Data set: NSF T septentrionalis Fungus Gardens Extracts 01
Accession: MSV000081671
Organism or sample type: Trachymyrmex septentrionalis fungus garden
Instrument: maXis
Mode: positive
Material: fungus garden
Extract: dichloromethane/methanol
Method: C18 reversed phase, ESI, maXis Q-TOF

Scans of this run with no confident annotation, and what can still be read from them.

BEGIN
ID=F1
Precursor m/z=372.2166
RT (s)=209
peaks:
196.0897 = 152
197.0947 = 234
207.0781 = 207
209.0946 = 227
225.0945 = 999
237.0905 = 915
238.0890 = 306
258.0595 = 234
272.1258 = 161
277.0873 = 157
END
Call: Best ion formula, uncertain: C22H30NO4+. Much of the strong signal is not assigned to this ion.

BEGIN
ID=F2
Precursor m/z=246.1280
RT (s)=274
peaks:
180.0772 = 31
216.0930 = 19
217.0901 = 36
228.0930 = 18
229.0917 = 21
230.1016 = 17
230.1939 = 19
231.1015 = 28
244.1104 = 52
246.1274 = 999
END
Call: Best ion formula, uncertain: C18H16N+. A better scan would help confirm this.

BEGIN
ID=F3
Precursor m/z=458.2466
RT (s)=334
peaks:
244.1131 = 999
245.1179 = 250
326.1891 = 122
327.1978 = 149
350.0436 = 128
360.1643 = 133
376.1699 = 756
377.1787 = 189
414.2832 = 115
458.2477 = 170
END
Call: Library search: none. Formula candidates: C25H36N3O3S+ (57% of fragment height).

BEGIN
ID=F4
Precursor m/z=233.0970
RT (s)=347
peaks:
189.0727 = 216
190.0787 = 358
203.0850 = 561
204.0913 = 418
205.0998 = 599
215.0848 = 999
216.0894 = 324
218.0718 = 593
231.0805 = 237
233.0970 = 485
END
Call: Best ion formula, uncertain: C17H13O+. The call may need more than this one scan.

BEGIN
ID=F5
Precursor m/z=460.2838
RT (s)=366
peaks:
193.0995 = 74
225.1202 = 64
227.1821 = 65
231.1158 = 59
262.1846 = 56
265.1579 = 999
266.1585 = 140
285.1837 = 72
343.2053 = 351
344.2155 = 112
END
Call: Best ion formula, uncertain: C30H38NO3+.
Peaks:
  m/z 343.2053 C25H27O+
  m/z 285.1837 C19H25O2+
  m/z 265.1579 C19H21O+
  m/z 231.1158 C18H15+

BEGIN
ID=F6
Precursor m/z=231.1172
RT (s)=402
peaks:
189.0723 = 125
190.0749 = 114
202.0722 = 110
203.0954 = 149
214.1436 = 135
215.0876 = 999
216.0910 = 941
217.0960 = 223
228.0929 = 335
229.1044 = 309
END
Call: Best ion formula, uncertain: C18H15+. The call may need more than this one scan. Much of the strong signal is not assigned to this ion.

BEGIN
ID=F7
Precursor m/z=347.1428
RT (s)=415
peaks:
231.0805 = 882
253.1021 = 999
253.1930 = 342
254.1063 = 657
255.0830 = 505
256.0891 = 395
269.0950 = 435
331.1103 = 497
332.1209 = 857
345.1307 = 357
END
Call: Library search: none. No formula scored well. Mass differences fit C6H6 to 269.0950.

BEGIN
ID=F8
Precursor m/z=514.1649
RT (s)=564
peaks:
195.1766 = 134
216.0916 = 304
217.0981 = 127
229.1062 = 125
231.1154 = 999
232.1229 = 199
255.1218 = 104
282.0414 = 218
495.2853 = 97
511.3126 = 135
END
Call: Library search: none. Formula candidates: C17H34NNaO13P+ (66% of fragment height).

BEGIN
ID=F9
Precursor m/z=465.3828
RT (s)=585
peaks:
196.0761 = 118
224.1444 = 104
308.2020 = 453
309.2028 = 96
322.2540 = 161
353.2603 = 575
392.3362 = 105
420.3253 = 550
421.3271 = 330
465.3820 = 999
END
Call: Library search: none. No formula scored well. Mass differences fit C2H7N to 420.3253.

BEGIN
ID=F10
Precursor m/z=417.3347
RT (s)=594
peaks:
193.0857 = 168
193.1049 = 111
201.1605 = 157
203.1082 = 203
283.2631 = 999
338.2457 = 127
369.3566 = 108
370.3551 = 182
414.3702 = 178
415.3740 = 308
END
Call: Best ion formula, uncertain: C27H45O3+.

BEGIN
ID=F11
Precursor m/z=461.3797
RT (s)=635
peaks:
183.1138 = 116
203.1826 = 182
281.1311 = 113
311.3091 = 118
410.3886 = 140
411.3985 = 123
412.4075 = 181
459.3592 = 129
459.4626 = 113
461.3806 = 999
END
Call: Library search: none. Formula candidates: C30H53OS+ (33% of fragment height).
